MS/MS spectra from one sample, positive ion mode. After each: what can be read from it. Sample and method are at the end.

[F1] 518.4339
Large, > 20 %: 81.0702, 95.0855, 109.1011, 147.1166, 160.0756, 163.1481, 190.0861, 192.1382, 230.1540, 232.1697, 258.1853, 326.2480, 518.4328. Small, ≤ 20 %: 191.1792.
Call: Low-mass fragments fit 163.1481 C12H19+, 147.1166 C11H15+, 109.1011 C8H13+, 95.0855 C7H11+, 81.0702 C6H9+. Candidate ion formulas, none certain: C36H56NO+ (score 0.14, explains 96%); C29H61NO4P+ (score 0.09, explains 94%). Retention 7.1 min.

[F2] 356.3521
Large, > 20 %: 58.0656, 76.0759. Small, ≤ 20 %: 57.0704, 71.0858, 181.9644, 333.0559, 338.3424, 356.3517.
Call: [M+H]+ of C22H45NO2; a weak lead is N-(2-hydroxypropyl)nonadecanamide, CCCCCCCCCCCCCCCCCCC(=O)NCC(C)O or something close to it. Likely class: Fatty Acyls. Retention 8.7 min.
Annotated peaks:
  356.3517 = precursor
  76.0759 = C3H10NO+
  71.0858 = C5H11+
  58.0656 = C3H8N+
  57.0704 = C4H9+
Candidates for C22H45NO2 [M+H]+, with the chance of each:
  69% N-(2-hydroxypropyl)nonadecanamide, CCCCCCCCCCCCCCCCCCC(=O)NCC(C)O
  31% none of these

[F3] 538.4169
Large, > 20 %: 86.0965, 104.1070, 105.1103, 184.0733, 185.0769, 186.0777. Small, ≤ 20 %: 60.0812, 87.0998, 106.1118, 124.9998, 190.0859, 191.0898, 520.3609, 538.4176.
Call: Low-mass fragments fit 104.1070 C5H14NO+, 86.0965 C5H12N+, 60.0812 C3H10N+. Possible markers: 104.1070 (choline). Retention 6.7 min.

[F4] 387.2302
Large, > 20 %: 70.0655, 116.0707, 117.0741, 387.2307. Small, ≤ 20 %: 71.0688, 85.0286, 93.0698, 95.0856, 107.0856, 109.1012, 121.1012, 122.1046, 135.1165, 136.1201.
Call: Low-mass fragments fit 116.0707 C5H10NO2+, 109.1012 C8H13+, 107.0856 C8H11+, 95.0856 C7H11+, 93.0698 C7H9+, 85.0286 C4H5O2+, 70.0655 C4H8N+. Possible markers: 70.0655 (proline immonium). Retention 6.8 min.

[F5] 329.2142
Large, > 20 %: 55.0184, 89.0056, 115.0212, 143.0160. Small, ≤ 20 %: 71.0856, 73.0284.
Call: Candidate ion formulas, none certain: C18H33O3S+ (score 0.57, explains 100%). Assuming C18H33O3S+: assigned ions: 143.0160 C6H7O2S+, 115.0212 C5H7OS+, 89.0056 C3H5OS+, 73.0284 C3H5O2+, 71.0856 C5H11+, 55.0184 C3H3O+. Retention 10.5 min.

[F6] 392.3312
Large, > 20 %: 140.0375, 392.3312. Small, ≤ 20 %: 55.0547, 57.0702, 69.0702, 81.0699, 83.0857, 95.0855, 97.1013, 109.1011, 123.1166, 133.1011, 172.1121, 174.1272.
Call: Low-mass fragments fit 174.1272 C12H16N+, 172.1121 C12H14N+, 109.1011 C8H13+, 95.0855 C7H11+, 83.0857 C6H11+, 81.0699 C6H9+, 69.0702 C5H9+. Retention 8.4 min.

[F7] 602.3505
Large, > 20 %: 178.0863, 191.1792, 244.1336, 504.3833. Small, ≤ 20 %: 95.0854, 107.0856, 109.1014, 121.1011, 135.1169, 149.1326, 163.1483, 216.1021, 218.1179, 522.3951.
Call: Precursor loses SO3 to 522.3951. Candidate ion formulas, none certain: C34H52NO6S+ (score 0.76, explains 100%). Assuming C34H52NO6S+: assigned ions: 522.3951 C34H52NO3+, 504.3833 C34H50NO2+, 244.1336 C15H18NO2+, 218.1179 C13H16NO2+, 216.1021 C13H14NO2+, 191.1792 C14H23+, 178.0863 C10H12NO2+, 163.1483 C12H19+, 149.1326 C11H17+, 109.1014 C8H13+, 107.0856 C8H11+, 95.0854 C7H11+. Retention 6.2 min.

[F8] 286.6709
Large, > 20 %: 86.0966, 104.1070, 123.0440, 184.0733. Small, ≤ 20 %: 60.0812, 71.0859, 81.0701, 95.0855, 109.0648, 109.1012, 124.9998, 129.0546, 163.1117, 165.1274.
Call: Low-mass fragments fit 86.0966 C5H12N+, 81.0701 C6H9+, 71.0859 C5H11+, 60.0812 C3H10N+. Retention 6.3 min.

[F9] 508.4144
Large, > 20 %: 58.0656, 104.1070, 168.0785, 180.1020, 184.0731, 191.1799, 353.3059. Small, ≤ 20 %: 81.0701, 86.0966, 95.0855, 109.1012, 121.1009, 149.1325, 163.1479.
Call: Low-mass fragments fit 163.1479 C12H19+, 149.1325 C11H17+, 109.1012 C8H13+, 104.1070 C5H14NO+, 95.0855 C7H11+, 86.0966 C5H12N+, 81.0701 C6H9+, 58.0656 C3H8N+. Possible markers: 104.1070 (choline). Retention 6.7 min.

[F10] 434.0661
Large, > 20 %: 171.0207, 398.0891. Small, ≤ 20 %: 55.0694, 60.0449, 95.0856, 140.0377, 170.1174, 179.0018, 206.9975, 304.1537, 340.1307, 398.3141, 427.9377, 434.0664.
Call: Precursor loses HCl to 398.0891. Low-mass fragments fit 170.1174 C9H16NO2+, 60.0449 C2H6NO+. Retention 7.5 min.

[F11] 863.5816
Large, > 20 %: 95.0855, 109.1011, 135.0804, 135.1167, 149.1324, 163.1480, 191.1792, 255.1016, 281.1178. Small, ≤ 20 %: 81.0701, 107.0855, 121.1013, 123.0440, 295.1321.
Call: Low-mass fragments fit 163.1480 C12H19+, 149.1324 C11H17+, 135.0804 C9H11O+, 123.0440 C7H7O2+, 109.1011 C8H13+, 107.0855 C8H11+, 95.0855 C7H11+, 81.0701 C6H9+. Retention 8.4 min.

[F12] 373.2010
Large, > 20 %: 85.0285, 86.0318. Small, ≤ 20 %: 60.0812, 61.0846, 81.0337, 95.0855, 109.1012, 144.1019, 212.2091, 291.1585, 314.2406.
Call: Low-mass fragments fit 85.0285 C4H5O2+, 60.0812 C3H10N+. Possible markers: 85.0285 (the acylcarnitine marker). Retention 6.8 min.

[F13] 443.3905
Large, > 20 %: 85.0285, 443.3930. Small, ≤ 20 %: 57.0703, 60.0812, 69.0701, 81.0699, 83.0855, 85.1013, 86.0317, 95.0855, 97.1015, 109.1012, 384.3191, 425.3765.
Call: A weak lead: CAR 19:0, C26H51NO4, [M+H]+. What was isolated is the M+1 isotope of that ion. Retention 8.2 min.

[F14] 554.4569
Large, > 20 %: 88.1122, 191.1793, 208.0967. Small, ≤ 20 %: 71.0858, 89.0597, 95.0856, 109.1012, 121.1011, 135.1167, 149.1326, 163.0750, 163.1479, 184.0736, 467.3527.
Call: Candidate ion formulas, none certain: C36H60NO3+ (score 0.85, explains 90%). Assuming C36H60NO3+: assigned ions: 467.3527 C31H47O3+, 208.0967 C11H14NO3+, 191.1793 C14H23+, 163.1479 C12H19+, 163.0750 C10H11O2+, 149.1326 C11H17+, 109.1012 C8H13+, 95.0856 C7H11+, 88.1122 C5H14N+, 71.0858 C5H11+. Retention 7.1 min.

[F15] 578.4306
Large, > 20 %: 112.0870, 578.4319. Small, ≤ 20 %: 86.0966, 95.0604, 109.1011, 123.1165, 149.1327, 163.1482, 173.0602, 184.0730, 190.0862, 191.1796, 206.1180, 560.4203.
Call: Low-mass fragments fit 163.1482 C12H19+, 149.1327 C11H17+, 123.1165 C9H15+, 112.0870 C5H10N3+, 109.1011 C8H13+, 95.0604 C5H7N2+, 86.0966 C5H12N+. Retention 6.4 min.

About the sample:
Source given for the study: environmental samples
MS platform: Q Exactive
Method: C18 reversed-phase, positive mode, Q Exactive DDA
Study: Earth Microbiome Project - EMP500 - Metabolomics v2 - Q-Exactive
